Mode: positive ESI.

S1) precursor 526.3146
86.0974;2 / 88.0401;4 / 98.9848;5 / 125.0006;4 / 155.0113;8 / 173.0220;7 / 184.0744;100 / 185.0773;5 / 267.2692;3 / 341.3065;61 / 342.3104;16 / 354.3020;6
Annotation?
Tentatively the lipid LPS 18:0 (C24H48NO9P, [M+H]+). Elutes at 6.9 min.

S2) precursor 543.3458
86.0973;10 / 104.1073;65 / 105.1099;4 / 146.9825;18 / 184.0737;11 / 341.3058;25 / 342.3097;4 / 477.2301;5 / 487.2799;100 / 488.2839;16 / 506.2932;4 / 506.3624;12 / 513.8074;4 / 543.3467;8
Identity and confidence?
No formula scored well. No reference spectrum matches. Elutes at 7.1 min.

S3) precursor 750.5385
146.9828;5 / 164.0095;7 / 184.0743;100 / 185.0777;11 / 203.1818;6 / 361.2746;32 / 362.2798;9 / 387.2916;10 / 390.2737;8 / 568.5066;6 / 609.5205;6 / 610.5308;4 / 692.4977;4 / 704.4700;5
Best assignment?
Ion formula probably C41H78NNaO7P+. Another ion of the same compound would help confirm this. Elutes at 8.8 min.

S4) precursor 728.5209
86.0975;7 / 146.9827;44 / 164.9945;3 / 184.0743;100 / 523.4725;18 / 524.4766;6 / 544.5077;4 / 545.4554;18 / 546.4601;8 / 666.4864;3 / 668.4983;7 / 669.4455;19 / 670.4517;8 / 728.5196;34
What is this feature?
Ion formula probably C38H76NNaO8P+. Likely class: Glycerophospholipids. Elutes at 9.1 min.

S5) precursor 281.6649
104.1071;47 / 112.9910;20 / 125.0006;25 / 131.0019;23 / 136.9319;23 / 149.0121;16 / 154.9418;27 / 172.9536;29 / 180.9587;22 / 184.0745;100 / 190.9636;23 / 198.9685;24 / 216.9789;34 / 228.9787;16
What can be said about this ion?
No formula scored well. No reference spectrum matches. Elutes at 7.1 min.

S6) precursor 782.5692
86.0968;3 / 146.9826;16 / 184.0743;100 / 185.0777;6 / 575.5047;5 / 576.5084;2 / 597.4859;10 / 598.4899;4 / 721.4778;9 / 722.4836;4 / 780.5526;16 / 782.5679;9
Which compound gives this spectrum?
Main product ions: 597.4859 C32H70O7P+, 575.5047 C37H67O4+, 184.0743 C5H15NO4P+. Ion formula probably C44H81NO8P+. Likely class: Glycerophospholipids. Elutes at 9.4 min.

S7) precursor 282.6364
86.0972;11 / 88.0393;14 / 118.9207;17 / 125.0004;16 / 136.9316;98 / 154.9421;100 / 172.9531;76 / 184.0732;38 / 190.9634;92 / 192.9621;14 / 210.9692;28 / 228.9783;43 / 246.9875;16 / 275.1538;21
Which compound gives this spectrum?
Reads as inorganic or metal-containing ion. Elutes at 6.9 min.

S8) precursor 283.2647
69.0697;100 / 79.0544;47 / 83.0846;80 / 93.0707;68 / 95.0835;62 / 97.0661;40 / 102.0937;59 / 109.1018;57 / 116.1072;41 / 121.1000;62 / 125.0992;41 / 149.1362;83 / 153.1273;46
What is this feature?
Assigned ions: 109.1018 C8H13+, 93.0707 C7H9+, 69.0697 C5H9+. Likely formula C18H34O2 ([M+H]+, ion C18H35O2+). Elutes at 8.5 min.

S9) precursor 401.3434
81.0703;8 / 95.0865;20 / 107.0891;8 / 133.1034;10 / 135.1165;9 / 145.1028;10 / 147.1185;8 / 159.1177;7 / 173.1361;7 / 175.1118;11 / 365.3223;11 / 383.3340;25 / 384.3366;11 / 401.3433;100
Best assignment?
Mass differences fit H2O to 383.3340, 2 H2O to 365.3223. Likely formula C27H44O2 ([M+H]+, ion C27H45O2+). Likely class: Steroids and steroid derivatives. Elutes at 8.9 min.
Ranked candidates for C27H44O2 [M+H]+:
- 0.30 7-Oxocholesterol, CC(C)CCCC(C)C1CCC2C3C(=O)C=C4CC(O)CCC4(C)C3CCC12C
- 0.07 CC(C)CCCC(C)C1CCC2C1(C)CCC1C3(C)CCC(O)CC3=CC3OC312
- 0.06 CC(C)CCCC(C)C1CCC2C3C(C=O)=C4CC(O)CCC4(C)C3CCC12C
- 0.06 5.alpha.Cholest-7-ene-3.beta.ol-6-one, CC(C)CCCC(C)C1CCC2C3=CC(=O)C4CC(O)CCC4(C)C3CCC21C
- 0.05 alfacalcidol, C=C1C(=CC=C2CCCC3(C)C2CCC3C(C)CCCC(C)C)CC(O)CC1O
- 0.46 not listed

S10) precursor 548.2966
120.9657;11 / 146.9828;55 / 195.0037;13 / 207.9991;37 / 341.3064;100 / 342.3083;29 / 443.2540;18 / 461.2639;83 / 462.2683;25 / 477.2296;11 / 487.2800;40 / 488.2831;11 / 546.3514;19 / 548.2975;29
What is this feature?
Tentatively the lipid LPS 18:0 (C24H48NO9P, [M+Na]+). Elutes at 6.9 min.

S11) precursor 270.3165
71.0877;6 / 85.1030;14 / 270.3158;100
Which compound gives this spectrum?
Ion formula probably C18H40N+. A better scan would help confirm this. Elutes at 7.4 min.

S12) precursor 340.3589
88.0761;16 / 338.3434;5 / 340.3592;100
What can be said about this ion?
Likely formula C22H45NO ([M+H]+, ion C22H46NO+). A better scan would help confirm this. Elutes at 9.5 min.
Ranked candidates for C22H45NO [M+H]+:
- 0.13 4-octadecylmorpholine, CCCCCCCCCCCCCCCCCCN1CCOCC1
- 0.03 N-octadecylbutanamide, CCCCCCCCCCCCCCCCCCNC(=O)CCC
- 0.84 not listed

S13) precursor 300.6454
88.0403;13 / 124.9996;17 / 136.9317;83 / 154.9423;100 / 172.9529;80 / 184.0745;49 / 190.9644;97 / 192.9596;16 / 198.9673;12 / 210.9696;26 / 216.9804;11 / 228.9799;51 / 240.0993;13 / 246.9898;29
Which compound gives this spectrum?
Reads as inorganic or metal-containing ion. Elutes at 6.9 min.

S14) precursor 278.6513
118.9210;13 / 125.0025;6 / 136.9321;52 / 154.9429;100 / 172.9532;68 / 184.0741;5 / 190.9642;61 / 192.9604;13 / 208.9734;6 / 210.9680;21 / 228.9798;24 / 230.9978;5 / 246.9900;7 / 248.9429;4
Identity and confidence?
Reads as inorganic or metal-containing ion. Elutes at 7.0 min.

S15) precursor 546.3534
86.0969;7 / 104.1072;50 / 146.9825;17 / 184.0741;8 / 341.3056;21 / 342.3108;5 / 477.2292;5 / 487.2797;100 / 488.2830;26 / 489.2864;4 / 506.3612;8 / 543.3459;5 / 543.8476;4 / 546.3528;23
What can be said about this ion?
Fragment formulas: 341.3056 C21H41O3+, 104.1072 C5H14NO+. Tentatively the lipid LPC 18:0 (C26H54NO7P, [M+Na]+). Elutes at 7.1 min.

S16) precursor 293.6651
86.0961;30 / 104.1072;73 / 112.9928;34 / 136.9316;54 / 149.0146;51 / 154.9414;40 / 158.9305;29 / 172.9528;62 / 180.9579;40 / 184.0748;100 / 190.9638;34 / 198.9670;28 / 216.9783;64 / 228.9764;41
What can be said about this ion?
No formula scored well. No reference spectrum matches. Elutes at 6.8 min.

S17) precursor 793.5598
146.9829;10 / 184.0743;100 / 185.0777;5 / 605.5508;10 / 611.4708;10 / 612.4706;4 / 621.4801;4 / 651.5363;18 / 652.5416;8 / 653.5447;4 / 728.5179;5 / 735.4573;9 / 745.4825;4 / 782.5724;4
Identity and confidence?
Ion formula probably C45H79NO8P+. Likely class: Glycerophospholipids. The selected precursor is its M+1 isotope peak. Elutes at 9.2 min.

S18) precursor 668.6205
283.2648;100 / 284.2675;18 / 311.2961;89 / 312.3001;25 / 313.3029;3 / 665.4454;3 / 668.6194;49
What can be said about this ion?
Ion formula probably C41H82NO5+. Elutes at 9.0 min.

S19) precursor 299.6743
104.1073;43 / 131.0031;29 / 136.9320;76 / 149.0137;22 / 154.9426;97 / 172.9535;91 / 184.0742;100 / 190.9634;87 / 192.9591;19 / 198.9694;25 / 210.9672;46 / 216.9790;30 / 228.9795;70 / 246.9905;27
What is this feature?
No formula scored well. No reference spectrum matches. Elutes at 7.0 min.

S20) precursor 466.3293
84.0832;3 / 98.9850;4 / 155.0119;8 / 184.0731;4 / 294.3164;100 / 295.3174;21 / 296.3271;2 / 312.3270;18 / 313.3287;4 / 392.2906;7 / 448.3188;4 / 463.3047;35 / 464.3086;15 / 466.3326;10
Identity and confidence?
Likely the lipid LPE O-18:1 (C23H48NO6P, [M+H]+). A better scan would help confirm this. Elutes at 7.2 min.

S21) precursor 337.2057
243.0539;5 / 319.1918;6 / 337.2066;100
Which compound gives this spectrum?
Ion formula probably C19H30ClN2O+. A better scan would help confirm this. Elutes at 8.0 min.

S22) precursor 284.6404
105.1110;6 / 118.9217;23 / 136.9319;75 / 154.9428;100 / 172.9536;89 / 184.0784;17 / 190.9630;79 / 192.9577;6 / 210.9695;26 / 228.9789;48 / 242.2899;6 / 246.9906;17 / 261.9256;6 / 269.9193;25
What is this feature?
Reads as inorganic or metal-containing ion. Elutes at 6.7 min.

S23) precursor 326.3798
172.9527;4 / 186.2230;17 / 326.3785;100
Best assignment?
Tentatively Didecyl-dimethylammonium, CCCCCCCCCC[N+](C)(C)CCCCCCCCCC or a related isomer (C22H48N, [M]+). Likely class: Organonitrogen compounds. A better scan would help confirm this. Elutes at 7.5 min.
Ranked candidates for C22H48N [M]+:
- 0.62 Didecyl-dimethylammonium, CCCCCCCCCC[N+](C)(C)CCCCCCCCCC
- 0.38 not listed

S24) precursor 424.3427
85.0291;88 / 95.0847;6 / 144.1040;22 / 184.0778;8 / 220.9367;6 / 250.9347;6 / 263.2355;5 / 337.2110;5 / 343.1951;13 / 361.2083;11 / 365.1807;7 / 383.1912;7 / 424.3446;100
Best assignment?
Composition C25H46NO4+; not identified further. Likely class: Fatty Acyls. A better scan would help confirm this. Elutes at 6.6 min.

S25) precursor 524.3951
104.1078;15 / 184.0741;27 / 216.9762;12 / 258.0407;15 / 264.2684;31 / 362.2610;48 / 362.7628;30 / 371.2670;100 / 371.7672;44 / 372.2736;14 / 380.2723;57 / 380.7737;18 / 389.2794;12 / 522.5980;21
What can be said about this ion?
No formula scored well. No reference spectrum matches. Elutes at 8.2 min.

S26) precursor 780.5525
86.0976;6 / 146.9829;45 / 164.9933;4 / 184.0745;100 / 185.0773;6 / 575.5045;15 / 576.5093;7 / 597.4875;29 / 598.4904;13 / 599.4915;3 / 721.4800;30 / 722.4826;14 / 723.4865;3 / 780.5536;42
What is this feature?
Mass differences fit C3H9N to 721.4800. Ion formula probably C42H80NNaO8P+. Likely class: Glycerophospholipids. Elutes at 9.4 min.

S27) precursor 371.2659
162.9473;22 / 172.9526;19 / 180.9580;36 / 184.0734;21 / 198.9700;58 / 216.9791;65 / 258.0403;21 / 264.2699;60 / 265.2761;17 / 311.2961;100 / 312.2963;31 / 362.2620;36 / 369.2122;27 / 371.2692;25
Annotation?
No formula scored well. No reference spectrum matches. Elutes at 8.1 min.

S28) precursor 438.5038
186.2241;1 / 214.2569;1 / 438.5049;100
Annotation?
Composition C30H64N+; not identified further. A better scan would help confirm this. Elutes at 9.0 min.

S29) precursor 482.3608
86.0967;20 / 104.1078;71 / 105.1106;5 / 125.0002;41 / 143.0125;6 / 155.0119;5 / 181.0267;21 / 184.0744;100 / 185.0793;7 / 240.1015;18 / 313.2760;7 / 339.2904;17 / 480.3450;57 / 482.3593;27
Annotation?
Likely the lipid LPC O-16:0 (C24H52NO6P, [M+H]+). Elutes at 6.6 min.

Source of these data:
Organism or sample type: Mus musculus
Mass spectrometer: impact
Preparation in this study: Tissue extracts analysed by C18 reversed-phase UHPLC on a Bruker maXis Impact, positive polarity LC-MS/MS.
Sample: material: cervix; method: C18 RP-UHPLC positive maXis Impact; treatment: GBS colonization
